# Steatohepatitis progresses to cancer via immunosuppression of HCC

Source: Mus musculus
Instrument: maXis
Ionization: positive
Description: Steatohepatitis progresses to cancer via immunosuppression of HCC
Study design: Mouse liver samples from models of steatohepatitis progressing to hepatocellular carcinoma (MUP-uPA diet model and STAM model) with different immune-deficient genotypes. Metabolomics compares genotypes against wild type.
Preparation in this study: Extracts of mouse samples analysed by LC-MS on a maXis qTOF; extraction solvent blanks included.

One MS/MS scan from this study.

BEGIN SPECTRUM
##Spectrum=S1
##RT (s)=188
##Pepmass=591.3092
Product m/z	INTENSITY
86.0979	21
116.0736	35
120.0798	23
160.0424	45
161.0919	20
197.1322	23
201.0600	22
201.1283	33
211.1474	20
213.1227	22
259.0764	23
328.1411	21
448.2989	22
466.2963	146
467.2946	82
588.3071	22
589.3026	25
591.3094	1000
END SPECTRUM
Small ions: 161.0919 C6H13N2O3+.
